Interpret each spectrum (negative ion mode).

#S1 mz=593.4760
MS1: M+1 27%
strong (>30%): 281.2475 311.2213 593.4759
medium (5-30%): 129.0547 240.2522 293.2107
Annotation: Best ion formula, uncertain: C36H65O6-. (p = 0.69). Retention time: 216 s. Energy setting: 35.
Annotated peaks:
593.4759 C36H65O6- precursor
311.2213 C18H31O4-
293.2107 C18H29O3-
281.2475 C18H33O2-
129.0547 C6H9O3-

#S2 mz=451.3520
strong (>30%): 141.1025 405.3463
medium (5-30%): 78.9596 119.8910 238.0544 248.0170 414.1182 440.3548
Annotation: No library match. Tentative formulas, best first: C26H47N2O4- (score 0.82, explains 55%). Under C26H47N2O4-: fragments: 405.3463 C25H45N2O2-, 141.1025 C7H13N2O-. Neutral losses: CH2O2 to 405.3463. The spectrum may be mixed. Retention time: 218 s. Energy setting: 35.

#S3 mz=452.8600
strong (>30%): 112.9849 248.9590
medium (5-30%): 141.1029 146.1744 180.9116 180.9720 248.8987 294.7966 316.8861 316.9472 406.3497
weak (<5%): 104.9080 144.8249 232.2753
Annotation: Likely inorganic or metal-containing ion. (p = 0.80) The spectrum may be mixed. Retention time: 218 s. Energy setting: 35.

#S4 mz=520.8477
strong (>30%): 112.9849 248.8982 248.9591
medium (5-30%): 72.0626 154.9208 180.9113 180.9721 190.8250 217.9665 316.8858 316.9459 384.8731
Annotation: Likely inorganic or metal-containing ion. (p = 0.80) The spectrum may be mixed. Retention time: 219 s. Energy setting: 35.

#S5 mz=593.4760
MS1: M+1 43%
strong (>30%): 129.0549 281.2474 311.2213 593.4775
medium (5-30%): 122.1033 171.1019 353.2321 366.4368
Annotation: Best ion formula, uncertain: C36H65O6-. (p = 0.69). Retention time: 220 s. Energy setting: 35.
Annotated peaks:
593.4775 C36H65O6- precursor
353.2321 C20H33O5-
311.2213 C18H31O4-
281.2474 C18H33O2-
171.1019 C9H15O3-
129.0549 C6H9O3-

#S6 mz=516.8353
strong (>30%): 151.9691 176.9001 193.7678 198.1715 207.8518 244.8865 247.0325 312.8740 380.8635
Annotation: Likely inorganic or metal-containing ion. (p = 0.65) The spectrum may be mixed. Retention time: 221 s. Energy setting: 35.

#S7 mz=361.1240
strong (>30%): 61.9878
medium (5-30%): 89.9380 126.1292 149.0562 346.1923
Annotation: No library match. Tentative formulas, best first: C14H21N2O9- (score 0.23, explains 74%). Retention time: 222 s. Energy setting: 35.

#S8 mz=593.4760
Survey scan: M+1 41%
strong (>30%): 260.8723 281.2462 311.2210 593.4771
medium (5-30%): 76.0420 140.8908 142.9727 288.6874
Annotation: Best ion formula, uncertain: C36H65O6-. (p = 0.62). Retention time: 222 s. Energy setting: 35.
Annotated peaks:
593.4771 C36H65O6- precursor
311.2210 C18H31O4-
281.2462 C18H33O2-

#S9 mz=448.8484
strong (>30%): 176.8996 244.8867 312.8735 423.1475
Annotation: Likely inorganic or metal-containing ion. (p = 0.65) The spectrum may be mixed. Retention time: 223 s. Energy setting: 35.

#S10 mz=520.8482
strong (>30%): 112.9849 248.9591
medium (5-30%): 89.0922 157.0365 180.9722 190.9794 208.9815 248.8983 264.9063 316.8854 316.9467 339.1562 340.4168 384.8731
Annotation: Likely inorganic or metal-containing ion. (p = 0.80) The spectrum may be mixed. Retention time: 223 s. Energy setting: 35.

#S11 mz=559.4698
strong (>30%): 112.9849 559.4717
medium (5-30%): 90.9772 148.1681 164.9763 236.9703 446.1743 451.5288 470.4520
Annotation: The ion is C36H63O4-. A better scan would help confirm this. Much of the strong signal is not assigned to this ion. The spectrum may be mixed. Retention time: 223 s. Energy setting: 35.

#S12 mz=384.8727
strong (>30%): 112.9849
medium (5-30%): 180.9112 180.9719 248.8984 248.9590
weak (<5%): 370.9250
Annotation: Likely inorganic or metal-containing ion. (p = 0.80) The spectrum may be mixed. Retention time: 225 s. Energy setting: 35.

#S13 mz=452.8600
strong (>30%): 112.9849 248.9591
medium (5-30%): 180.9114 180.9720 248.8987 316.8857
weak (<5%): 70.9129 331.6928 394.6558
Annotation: Likely inorganic or metal-containing ion. (p = 0.80) The spectrum may be mixed. Retention time: 225 s. Energy setting: 35.

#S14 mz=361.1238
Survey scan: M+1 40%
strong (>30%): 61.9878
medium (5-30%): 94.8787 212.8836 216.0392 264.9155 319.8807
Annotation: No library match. Formula: undetermined. Retention time: 225 s. Energy setting: 35.

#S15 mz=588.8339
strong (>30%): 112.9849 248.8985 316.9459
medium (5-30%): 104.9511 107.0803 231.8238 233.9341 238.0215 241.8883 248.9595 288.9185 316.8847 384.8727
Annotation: Likely inorganic or metal-containing ion. (p = 0.80) The spectrum may be mixed. Retention time: 226 s. Energy setting: 35.

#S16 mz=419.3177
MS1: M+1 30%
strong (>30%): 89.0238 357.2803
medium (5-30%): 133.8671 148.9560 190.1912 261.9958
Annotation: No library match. Tentative formulas, best first: C26H43O4- (score 0.49, explains 47%). Retention time: 226 s. Energy setting: 35.

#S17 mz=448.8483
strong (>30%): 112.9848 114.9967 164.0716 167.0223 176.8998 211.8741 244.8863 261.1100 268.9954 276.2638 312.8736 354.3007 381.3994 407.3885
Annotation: Likely inorganic or metal-containing ion. A better scan would help confirm this. (p = 0.78) The spectrum may be mixed. Retention time: 226 s. Energy setting: 35.

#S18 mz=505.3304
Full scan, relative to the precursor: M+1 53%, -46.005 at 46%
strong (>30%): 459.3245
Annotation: Best ion formula, uncertain: C33H45O4-. A better scan would help confirm this. (p = 0.71). Retention time: 227 s. Energy setting: 35.
Annotated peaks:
459.3245 C32H43O2-

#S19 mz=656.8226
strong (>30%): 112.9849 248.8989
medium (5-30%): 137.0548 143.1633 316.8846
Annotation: Likely inorganic or metal-containing ion. (p = 0.65) The spectrum may be mixed. Retention time: 227 s. Energy setting: 35.

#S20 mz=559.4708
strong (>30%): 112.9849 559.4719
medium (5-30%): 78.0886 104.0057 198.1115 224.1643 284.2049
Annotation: The ion is C36H63O4-. A better scan would help confirm this. Much of the strong signal is not assigned to this ion. The spectrum may be mixed. Retention time: 228 s. Energy setting: 35.

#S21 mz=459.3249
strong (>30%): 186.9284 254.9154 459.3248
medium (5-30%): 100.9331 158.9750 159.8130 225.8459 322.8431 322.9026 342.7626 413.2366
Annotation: Best ion formula, uncertain: C32H43O2-. This ion alone may not settle the call. Much of the strong signal is not assigned to this ion. The spectrum may be mixed. Retention time: 228 s. Energy setting: 35.

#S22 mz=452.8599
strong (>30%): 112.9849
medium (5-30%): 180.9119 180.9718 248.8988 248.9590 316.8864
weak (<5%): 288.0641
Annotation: Likely inorganic or metal-containing ion. (p = 0.80) The spectrum may be mixed. Retention time: 229 s. Energy setting: 35.

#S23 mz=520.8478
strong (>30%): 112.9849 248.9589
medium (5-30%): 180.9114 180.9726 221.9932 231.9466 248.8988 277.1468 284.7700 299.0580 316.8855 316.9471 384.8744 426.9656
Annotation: Likely inorganic or metal-containing ion. (p = 0.80) The spectrum may be mixed. Retention time: 229 s. Energy setting: 35.

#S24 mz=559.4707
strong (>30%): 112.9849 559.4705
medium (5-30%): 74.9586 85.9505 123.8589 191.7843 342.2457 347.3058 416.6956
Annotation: The ion is C36H63O4-. A better scan would help confirm this. Much of the strong signal is not assigned to this ion. The spectrum may be mixed. Retention time: 231 s. Energy setting: 35.

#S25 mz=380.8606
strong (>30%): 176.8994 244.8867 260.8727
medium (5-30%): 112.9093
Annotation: Likely inorganic or metal-containing ion. (p = 0.65) The spectrum may be mixed. Retention time: 232 s. Energy setting: 35.

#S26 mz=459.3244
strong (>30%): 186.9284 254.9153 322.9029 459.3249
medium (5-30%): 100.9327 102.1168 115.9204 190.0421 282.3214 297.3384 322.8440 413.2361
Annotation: Best ion formula, uncertain: C32H43O2-. This ion alone may not settle the call. Much of the strong signal is not assigned to this ion. The spectrum may be mixed. Retention time: 232 s. Energy setting: 35.

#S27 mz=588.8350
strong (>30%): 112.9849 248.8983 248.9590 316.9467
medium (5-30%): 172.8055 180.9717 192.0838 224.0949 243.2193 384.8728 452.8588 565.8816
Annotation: Likely inorganic or metal-containing ion. (p = 0.80) The spectrum may be mixed. Retention time: 232 s. Energy setting: 35.

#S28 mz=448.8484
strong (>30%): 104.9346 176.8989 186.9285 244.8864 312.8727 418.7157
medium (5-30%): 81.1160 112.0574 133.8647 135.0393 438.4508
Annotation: Likely inorganic or metal-containing ion. (p = 0.80) The spectrum may be mixed. Retention time: 233 s. Energy setting: 35.

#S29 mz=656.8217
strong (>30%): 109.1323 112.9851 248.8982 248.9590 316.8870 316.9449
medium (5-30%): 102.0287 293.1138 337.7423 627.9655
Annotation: Likely inorganic or metal-containing ion. (p = 0.80) The spectrum may be mixed. Retention time: 234 s. Energy setting: 35.

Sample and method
Sample origin: Homo sapiens
MS platform: Obitrap ID-X Tribrid
Sample: time: 2-10 days (fresh, pre-placement); decomposition stage: Fresh; clinical group: deceased body donor; material: tibial bone; method: HILIC, negative ESI, metabolomics
Project: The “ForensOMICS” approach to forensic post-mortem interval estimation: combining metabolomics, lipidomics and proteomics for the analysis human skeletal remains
